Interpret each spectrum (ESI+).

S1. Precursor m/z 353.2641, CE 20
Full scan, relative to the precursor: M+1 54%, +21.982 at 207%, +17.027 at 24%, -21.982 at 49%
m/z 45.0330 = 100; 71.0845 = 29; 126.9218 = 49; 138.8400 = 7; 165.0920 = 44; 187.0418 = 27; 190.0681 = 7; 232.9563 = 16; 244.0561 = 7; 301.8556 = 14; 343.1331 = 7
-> By mass alone: 71.0845 C5H11+, 45.0330 C2H5O+. It comes off at 1764 s.

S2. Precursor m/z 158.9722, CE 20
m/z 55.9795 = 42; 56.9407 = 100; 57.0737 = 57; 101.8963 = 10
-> Reads as inorganic or metal-containing ion. It comes off at 1766 s.

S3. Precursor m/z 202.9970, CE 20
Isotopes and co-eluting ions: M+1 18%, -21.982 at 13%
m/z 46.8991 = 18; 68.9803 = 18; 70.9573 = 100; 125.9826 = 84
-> Reads as inorganic or metal-containing ion. It comes off at 1766 s.

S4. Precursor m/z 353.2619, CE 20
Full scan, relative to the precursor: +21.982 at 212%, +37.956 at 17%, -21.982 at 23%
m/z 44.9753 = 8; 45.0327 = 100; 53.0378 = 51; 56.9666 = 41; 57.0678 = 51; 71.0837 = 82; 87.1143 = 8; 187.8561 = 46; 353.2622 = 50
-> By mass alone: 53.0378 C4H5+, 45.0327 C2H5O+. It comes off at 1765 s.

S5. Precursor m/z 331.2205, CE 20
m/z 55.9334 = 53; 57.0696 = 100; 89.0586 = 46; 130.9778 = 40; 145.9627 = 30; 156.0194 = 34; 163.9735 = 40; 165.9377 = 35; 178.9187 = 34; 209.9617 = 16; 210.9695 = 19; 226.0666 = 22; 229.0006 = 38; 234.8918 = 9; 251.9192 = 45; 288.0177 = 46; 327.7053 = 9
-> By mass alone: 89.0586 C4H9O2+, 57.0696 C4H9+. It comes off at 1765 s.

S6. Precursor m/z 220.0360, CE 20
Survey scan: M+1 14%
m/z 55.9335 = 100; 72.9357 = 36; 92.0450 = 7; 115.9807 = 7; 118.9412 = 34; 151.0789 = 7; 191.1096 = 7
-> Reads as inorganic or metal-containing ion. It comes off at 1767 s.

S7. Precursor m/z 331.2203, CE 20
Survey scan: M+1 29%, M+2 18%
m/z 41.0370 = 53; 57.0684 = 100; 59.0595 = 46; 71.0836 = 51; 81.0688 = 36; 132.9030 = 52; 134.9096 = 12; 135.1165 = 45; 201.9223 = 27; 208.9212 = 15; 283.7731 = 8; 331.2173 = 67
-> By mass alone: 81.0688 C6H9+, 59.0595 C2H7N2+. It comes off at 1765 s.

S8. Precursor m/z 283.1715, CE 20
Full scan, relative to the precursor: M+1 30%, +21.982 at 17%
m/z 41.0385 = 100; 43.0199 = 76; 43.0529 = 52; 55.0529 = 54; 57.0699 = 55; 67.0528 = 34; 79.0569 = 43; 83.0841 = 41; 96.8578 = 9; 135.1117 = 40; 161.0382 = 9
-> By mass alone: 135.1117 C5H15N2O2+, 57.0699 C4H9+, 41.0385 C3H5+. It comes off at 1767 s.

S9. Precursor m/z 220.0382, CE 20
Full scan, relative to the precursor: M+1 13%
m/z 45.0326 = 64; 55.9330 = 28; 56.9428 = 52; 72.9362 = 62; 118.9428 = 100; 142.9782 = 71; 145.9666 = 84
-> Reads as inorganic or metal-containing ion. It comes off at 1765 s.

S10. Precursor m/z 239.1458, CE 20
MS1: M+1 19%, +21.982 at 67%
m/z 45.0326 = 100 C2H5O+; 45.0419 = 13; 55.9345 = 8; 56.9524 = 10; 57.0685 = 10 C4H9+; 94.0659 = 19; 115.9539 = 10; 116.9629 = 17; 117.8501 = 3; 133.1019 = 15; 191.1270 = 3
-> Likely pentaethylene glycol, OCCOCCOCCOCCOCCO (C10H22O6, [M+H]+). This scan alone may not settle the call. It comes off at 1766 s.
Ranked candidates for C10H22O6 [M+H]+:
- 0.71 pentaethylene glycol, OCCOCCOCCOCCOCCO
- 0.29 other

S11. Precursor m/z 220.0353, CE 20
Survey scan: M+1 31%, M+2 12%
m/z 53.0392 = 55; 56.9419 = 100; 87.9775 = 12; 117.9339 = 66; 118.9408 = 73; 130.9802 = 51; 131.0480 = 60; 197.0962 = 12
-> Reads as inorganic or metal-containing ion. It comes off at 1766 s.

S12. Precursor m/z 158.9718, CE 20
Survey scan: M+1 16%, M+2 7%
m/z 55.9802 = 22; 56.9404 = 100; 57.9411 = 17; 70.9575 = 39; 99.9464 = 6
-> Reads as inorganic or metal-containing ion. It comes off at 1765 s.

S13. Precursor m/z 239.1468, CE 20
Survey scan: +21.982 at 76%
m/z 45.0332 = 100 C2H5O+; 78.9588 = 4; 160.9621 = 21; 198.9936 = 12; 226.1109 = 4
-> Likely pentaethylene glycol, OCCOCCOCCOCCOCCO (C10H22O6, [M+H]+). Likely class: Organooxygen compounds. This scan alone may not settle the call. It comes off at 1768 s.
Ranked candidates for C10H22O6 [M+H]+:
- 0.72 pentaethylene glycol, OCCOCCOCCOCCOCCO
- 0.28 other

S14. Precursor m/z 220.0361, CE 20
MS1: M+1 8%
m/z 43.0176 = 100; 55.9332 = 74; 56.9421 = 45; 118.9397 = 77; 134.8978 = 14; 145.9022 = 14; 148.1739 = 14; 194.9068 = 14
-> Reads as inorganic or metal-containing ion. It comes off at 1766 s.

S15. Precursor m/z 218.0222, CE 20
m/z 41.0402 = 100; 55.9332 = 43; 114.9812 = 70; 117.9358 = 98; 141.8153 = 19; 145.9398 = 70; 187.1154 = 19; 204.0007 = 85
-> Reads as inorganic or metal-containing ion. It comes off at 1764 s.

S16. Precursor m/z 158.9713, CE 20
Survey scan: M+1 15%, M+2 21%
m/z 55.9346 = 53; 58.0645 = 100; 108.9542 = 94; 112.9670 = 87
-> Reads as inorganic or metal-containing ion. It comes off at 1767 s.

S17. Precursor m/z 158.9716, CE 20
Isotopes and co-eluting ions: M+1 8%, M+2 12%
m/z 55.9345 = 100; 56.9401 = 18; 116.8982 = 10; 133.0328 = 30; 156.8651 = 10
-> Reads as inorganic or metal-containing ion. It comes off at 1765 s.

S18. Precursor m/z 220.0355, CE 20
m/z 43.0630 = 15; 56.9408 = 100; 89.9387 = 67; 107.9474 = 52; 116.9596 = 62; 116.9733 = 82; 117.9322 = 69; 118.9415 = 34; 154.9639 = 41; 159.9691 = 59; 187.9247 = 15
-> Reads as inorganic or metal-containing ion. It comes off at 1767 s.

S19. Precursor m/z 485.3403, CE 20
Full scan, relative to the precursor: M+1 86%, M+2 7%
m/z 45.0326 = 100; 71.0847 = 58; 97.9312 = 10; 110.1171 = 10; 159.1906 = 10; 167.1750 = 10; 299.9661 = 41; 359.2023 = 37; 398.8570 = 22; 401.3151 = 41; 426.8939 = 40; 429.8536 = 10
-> By mass alone: 71.0847 C5H11+, 45.0326 C2H5O+. It comes off at 1765 s.

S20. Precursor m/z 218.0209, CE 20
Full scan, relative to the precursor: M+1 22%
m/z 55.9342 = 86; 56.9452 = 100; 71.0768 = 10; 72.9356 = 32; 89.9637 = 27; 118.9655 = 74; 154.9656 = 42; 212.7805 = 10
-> Reads as inorganic or metal-containing ion. It comes off at 1765 s.

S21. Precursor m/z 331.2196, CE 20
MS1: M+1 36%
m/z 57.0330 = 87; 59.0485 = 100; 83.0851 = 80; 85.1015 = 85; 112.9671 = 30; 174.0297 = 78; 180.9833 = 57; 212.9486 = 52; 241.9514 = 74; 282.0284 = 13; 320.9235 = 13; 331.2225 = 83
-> By mass alone: 83.0851 C6H11+, 59.0485 C3H7O+, 57.0330 C3H5O+. It comes off at 1766 s.

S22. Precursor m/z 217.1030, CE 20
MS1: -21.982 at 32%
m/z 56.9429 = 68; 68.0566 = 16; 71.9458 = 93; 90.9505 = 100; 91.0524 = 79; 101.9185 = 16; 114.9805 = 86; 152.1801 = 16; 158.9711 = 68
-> Reads as inorganic or metal-containing ion. This scan alone may not settle the call. It comes off at 1767 s.

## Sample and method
Organism: Homo sapiens
Mass spectrometer: Bruker TIMS tof MS
Run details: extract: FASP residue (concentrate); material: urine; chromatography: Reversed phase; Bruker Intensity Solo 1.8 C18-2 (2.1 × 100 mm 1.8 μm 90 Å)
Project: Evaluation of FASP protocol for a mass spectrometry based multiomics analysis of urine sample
